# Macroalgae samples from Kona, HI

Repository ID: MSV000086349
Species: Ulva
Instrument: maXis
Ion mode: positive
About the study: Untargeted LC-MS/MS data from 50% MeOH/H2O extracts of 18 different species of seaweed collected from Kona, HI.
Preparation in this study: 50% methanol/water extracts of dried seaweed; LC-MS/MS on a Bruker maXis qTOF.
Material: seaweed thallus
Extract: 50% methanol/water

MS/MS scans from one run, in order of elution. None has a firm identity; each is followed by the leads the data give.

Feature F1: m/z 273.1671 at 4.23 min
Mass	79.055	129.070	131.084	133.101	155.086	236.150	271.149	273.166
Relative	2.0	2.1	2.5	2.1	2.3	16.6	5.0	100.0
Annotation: Small ions: 133.101 C10H13+, 129.070 C10H9+.

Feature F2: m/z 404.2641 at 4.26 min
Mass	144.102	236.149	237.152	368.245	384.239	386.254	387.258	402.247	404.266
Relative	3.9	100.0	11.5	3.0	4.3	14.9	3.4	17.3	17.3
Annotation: Ion formula probably C20H38NO7+.
Annotated peaks: 386.254 = C20H36NO6+ (loss of H2O); 404.266 = precursor

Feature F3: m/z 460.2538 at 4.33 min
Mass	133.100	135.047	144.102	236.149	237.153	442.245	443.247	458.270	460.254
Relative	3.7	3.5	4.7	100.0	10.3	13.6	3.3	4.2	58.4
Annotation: Tentative formulas, best first: C22H38NO9+ (score 0.92, explains 59%). The first would be C22H37NO9 as [M+H]+. Under C22H38NO9+: assigned ions: 442.245 C22H36NO8+, 144.102 C7H14NO2+.

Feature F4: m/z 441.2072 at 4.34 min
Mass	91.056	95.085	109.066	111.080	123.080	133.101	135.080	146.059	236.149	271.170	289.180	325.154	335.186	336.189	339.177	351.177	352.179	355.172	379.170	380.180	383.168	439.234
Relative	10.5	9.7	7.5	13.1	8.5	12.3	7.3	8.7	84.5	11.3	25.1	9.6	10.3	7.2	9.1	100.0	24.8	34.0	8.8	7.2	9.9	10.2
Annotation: Small ions: 133.101 C10H13+, 95.085 C7H11+.

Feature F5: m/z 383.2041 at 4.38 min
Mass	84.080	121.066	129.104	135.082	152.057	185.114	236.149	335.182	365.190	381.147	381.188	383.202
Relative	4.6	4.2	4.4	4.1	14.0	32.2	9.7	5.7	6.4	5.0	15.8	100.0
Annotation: No annotation.

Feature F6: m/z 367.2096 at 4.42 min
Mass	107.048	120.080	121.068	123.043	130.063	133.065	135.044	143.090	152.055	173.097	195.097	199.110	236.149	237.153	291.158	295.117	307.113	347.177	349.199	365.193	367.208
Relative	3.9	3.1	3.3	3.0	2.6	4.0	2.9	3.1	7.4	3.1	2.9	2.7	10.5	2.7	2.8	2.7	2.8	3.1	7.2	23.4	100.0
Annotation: Losses from the precursor: H2O to 349.199. Small ions: 120.080 C8H10N+.

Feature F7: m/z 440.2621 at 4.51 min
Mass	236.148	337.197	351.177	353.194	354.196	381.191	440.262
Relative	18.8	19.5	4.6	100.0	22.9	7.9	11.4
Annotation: Tentative formulas, best first: C21H39NNaO7+ (score 0.14, explains 55%).

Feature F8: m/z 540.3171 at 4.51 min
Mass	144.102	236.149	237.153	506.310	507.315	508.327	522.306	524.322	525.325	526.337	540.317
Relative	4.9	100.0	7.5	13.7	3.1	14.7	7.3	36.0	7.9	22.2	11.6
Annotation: Tentative formulas, best first: C28H46NO9+ (score 0.84, explains 67%). Under C28H46NO9+: main product ions: 522.306 C28H44NO8+, 144.102 C7H14NO2+.
